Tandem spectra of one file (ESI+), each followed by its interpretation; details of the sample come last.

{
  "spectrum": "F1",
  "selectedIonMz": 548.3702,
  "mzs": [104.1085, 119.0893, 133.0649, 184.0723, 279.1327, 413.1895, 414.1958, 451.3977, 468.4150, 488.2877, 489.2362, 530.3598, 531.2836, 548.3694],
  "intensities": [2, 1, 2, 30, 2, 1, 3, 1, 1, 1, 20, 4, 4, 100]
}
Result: Best ion formula, uncertain: C28H55NO7P+. This scan alone may not settle the call. Confidence 0.59. Retention 110 s.
Peak assignments: 548.3694 = C28H55NO7P+ precursor; 530.3598 = C28H53NO6P+ loss of H2O; 184.0723 = C5H15NO4P+; 133.0649 = C9H9O+

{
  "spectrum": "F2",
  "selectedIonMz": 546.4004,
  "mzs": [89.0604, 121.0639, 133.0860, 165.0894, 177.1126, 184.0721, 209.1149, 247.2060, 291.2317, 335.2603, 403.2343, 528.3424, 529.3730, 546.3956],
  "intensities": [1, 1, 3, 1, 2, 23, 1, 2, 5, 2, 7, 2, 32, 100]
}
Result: Mass differences fit NH3 to 529.3730. By mass alone: 133.0860 C6H13O3+. Retention 92 s.

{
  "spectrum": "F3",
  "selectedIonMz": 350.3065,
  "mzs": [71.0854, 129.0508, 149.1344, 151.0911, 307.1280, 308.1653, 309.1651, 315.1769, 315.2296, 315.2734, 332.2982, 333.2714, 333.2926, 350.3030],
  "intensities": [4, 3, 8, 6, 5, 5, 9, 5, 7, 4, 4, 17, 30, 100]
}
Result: Best ion formula, uncertain: C22H40NO2+. Retention 101 s.

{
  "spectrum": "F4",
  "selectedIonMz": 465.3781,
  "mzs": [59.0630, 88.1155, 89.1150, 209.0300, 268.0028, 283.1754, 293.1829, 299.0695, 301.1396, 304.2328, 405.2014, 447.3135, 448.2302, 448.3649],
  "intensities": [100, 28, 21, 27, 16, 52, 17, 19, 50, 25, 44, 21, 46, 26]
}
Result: Best ion formula, uncertain: C25H53O7+. This ion alone may not settle the call. Retention 125 s.

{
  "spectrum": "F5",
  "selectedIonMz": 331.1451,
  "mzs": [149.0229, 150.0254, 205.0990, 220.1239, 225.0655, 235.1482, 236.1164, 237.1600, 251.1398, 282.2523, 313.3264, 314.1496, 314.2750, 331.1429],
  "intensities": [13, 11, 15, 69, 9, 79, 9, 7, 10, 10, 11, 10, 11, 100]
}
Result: Candidate ion formulas, none certain: C18H20FN2O3+ (58% of fragment height). Retention 142 s.

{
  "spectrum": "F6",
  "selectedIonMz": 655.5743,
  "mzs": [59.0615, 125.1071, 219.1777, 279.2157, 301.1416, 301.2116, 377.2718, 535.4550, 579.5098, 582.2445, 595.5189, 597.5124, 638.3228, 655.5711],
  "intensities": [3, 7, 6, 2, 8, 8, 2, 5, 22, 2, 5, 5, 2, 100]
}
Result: By mass alone: 125.1071 C7H13N2+. Retention 134 s.

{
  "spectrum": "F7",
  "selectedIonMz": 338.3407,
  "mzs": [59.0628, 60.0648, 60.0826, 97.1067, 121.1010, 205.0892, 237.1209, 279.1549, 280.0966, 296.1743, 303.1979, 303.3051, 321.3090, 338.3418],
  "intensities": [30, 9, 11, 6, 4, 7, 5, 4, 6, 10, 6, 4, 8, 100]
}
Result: By mass alone: 121.1010 C9H13+. Retention 145 s.

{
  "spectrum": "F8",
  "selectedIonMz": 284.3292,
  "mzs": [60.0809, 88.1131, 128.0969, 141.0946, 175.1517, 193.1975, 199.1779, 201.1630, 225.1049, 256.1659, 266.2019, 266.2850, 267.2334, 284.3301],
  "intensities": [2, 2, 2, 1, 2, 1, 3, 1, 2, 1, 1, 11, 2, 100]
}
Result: By mass alone: 60.0809 C3H10N+. Retention 91 s.

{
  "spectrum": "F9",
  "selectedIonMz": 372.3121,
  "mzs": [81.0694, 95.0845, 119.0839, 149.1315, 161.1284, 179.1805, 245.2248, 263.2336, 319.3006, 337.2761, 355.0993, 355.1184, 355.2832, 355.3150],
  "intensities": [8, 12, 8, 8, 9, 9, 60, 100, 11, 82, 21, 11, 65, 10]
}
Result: By mass alone: 161.1284 C7H17N2O2+, 149.1315 C11H17+, 95.0845 C7H11+, 81.0694 C6H9+. Retention 138 s.

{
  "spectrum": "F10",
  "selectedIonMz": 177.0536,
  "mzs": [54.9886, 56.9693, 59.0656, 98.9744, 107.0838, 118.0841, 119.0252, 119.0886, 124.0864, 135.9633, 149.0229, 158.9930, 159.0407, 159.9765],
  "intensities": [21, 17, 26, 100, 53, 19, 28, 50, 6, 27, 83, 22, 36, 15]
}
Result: Mass differences fit C2H4 to 149.0229. Retention 99 s.

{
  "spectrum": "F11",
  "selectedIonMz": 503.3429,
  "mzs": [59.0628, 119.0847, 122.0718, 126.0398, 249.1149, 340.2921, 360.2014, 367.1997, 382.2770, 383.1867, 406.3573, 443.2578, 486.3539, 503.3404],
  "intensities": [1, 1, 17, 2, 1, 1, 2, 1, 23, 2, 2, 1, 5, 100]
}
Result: Best ion formula, uncertain: C28H47N4O2S+. This scan alone may not settle the call. Confidence 0.61. Retention 102 s.
Peak assignments: 503.3404 = C28H47N4O2S+ precursor; 382.2770 = C22H40NO2S+; 122.0718 = C6H8N3+; 119.0847 = C9H11+
Structure candidates for C28H47N4O2S [M]+, most likely first: CCCCCCCCCCCCCCCC(=O)OCCc1sc[n+](Cc2cnc(C)nc2N)c1C (in silico) (0.09); CCCCCCCCCCCCCCCC(=O)Nc1nc(C)ncc1C[n+]1csc(CCO)c1C (in silico) (0.03); not listed (0.88)

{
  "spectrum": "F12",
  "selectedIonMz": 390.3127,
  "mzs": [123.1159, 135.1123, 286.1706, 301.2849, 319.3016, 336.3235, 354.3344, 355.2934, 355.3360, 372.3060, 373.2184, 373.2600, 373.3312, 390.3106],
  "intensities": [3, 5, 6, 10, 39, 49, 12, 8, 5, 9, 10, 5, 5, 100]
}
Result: Mass differences fit HCl to 354.3344. By mass alone: 135.1123 C5H15N2O2+, 123.1159 C9H15+. Retention 145 s.

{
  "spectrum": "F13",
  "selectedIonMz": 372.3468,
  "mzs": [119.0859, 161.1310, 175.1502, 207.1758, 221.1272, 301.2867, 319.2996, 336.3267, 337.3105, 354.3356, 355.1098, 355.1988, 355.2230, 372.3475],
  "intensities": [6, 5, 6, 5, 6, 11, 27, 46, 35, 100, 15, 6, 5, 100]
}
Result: Best ion formula, uncertain: C22H46NO3+. This scan alone may not settle the call. Confidence 0.89. Retention 76 s.
Peak assignments: 372.3475 = C22H46NO3+ precursor; 354.3356 = C22H44NO2+ loss of H2O; 337.3105 = C22H41O2+ loss of H2O + NH3; 336.3267 = C22H42NO+ loss of 2 H2O; 319.2996 = C22H39O+ loss of 2 H2O + NH3; 119.0859 = C9H11+

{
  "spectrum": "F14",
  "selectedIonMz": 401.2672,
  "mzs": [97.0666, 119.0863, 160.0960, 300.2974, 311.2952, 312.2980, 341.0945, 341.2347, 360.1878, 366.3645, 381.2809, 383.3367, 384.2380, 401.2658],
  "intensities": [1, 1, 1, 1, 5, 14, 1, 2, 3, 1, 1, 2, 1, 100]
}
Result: Best ion formula, uncertain: C23H38NaO4+. This ion alone may not settle the call. Retention 138 s.

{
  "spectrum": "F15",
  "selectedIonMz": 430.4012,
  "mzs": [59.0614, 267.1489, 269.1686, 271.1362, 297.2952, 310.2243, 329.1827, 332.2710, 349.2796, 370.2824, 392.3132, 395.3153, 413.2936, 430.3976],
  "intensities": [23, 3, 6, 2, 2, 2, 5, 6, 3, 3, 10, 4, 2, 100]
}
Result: No confident match or formula. Retention 89 s.

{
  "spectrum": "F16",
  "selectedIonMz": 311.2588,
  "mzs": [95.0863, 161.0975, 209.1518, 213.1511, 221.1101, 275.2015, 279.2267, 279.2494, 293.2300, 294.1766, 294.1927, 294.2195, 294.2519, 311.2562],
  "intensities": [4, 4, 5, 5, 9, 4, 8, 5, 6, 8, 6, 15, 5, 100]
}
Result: Best ion formula, uncertain: C19H35O3+. Retention 122 s.

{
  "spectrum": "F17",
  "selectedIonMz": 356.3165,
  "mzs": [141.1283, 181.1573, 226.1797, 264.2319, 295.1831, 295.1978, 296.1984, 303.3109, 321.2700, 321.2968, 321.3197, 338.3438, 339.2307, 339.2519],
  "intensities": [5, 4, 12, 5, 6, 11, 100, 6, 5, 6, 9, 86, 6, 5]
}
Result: Best ion formula, uncertain: C21H42NO3+. Retention 138 s.

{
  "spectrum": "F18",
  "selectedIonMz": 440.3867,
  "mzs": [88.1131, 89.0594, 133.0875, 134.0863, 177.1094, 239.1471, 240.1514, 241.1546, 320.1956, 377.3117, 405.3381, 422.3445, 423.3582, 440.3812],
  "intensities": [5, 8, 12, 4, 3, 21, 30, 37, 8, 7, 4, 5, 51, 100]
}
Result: Best ion formula, uncertain: C23H52NO6+. The selected precursor is its M+2 isotope peak. Retention 125 s.

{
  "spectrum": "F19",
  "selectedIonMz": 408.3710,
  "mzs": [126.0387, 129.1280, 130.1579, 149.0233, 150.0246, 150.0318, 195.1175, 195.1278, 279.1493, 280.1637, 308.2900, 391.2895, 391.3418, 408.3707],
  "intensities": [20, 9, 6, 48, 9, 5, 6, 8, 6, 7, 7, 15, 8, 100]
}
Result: By mass alone: 129.1280 C8H17O+. Retention 109 s.

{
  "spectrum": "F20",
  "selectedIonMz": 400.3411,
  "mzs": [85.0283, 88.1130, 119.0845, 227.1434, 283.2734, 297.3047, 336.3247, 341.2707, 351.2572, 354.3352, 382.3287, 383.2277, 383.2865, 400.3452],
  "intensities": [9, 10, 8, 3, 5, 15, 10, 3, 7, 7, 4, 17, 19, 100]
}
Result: Mass differences fit H2O to 382.3287, CH2O2 to 354.3352, CH2O2 + H2O to 336.3247. By mass alone: 85.0283 C4H5O2+. Retention 92 s.

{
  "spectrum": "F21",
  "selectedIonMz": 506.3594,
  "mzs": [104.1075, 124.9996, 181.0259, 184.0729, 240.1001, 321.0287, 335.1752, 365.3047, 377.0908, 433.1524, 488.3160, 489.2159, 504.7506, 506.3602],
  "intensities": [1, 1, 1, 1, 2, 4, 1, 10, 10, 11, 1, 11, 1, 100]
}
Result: Best ion formula, uncertain: C26H53NO6P+. Retention 120 s.

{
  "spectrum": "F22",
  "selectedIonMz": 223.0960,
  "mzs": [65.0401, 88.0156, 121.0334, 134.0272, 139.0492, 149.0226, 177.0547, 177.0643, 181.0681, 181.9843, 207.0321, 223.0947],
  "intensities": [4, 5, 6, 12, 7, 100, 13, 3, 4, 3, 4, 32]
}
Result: [M+H]+ of C12H14O4, probably Diethyl phthalate, CCOC(=O)c1ccccc1C(=O)OCC. Confidence 0.74. Retention 70 s.
Peak assignments: 223.0947 = C12H15O4+ precursor; 177.0547 = C10H9O3+ loss of C2H6O; 149.0226 = C8H5O3+ loss of C4H10O
Structure candidates for C12H14O4 [M+H]+, most likely first: Diethyl phthalate, CCOC(=O)c1ccccc1C(=O)OCC (0.74); not listed (0.26)

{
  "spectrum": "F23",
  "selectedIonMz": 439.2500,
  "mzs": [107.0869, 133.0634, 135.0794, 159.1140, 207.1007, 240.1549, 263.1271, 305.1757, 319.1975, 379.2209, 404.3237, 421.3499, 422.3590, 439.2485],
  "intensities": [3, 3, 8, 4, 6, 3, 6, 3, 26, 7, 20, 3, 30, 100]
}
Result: Not annotated. Retention 115 s.

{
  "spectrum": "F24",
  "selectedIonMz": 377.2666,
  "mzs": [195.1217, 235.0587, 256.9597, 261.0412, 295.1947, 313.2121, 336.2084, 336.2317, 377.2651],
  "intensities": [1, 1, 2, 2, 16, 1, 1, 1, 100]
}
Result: Ion formula C21H38NaO4+; adduct and structure open. This ion alone may not settle the call. Retention 140 s.

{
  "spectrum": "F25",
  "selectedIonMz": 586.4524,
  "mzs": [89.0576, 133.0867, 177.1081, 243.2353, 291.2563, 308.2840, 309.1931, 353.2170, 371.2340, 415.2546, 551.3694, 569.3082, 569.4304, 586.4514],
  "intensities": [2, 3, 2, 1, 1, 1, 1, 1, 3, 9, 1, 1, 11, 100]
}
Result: Best ion formula, uncertain: C29H64NO10+. This spectrum alone may not be enough to confirm it. Retention 80 s.

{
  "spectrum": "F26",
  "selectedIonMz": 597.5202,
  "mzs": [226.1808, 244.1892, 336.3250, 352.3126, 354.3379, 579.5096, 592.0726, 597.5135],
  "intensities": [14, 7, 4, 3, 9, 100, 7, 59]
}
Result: Mass differences fit H2O to 579.5096. Candidate ion formulas, none certain: C35H69N2O5+ (56% of fragment height). The first would be C35H68N2O5 as [M+H]+. Under C35H69N2O5+: fragment formulas: 579.5096 C35H67N2O4+, 354.3379 C22H44NO2+, 244.1892 C13H26NO3+, 226.1808 C13H24NO2+. Retention 143 s.

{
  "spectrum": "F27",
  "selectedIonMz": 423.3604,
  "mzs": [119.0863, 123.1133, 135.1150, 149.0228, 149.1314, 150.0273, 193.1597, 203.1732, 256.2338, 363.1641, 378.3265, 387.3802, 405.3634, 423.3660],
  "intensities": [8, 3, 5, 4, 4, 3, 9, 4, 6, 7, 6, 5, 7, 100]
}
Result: By mass alone: 119.0863 C9H11+. Retention 130 s.

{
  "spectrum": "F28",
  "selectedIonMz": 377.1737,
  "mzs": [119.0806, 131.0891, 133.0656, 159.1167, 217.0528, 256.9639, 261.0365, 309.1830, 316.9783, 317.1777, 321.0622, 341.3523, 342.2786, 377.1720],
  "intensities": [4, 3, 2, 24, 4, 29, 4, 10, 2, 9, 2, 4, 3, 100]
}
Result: Best ion formula, uncertain: C22H26NaO4+. This ion alone may not settle the call. Retention 97 s.

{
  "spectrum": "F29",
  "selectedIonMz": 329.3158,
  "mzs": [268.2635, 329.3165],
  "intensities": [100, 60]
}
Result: Tentatively N,N-dimethyl-3-(tetradecanoylamino)propan-1-amine oxide, CCCCCCCCCCCCCC(=O)NCCC[N+](C)(C)[O-] or a related isomer (C19H40N2O2, [M+H]+). Class: Fatty Acyls. Confidence 0.56. Retention 68 s.
Peak assignments: 329.3165 = C19H41N2O2+ precursor; 268.2635 = C17H34NO+ loss of C2H7NO
Structure candidates for C19H40N2O2 [M+H]+, most likely first: N,N-dimethyl-3-(tetradecanoylamino)propan-1-amine oxide, CCCCCCCCCCCCCC(=O)NCCC[N+](C)(C)[O-] (0.56); not listed (0.44)

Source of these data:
Organism or sample type: Homo sapiens
Medium: delipidated serum DMEM
Method: positive mode QTOF lipidomics
Material: cultured hepatoma cells
Genotype: GCKR wild-type overexpression
Time: 24 h
Strain: HuH-7 Lok
Treatment: oleic acid 200 uM
Title: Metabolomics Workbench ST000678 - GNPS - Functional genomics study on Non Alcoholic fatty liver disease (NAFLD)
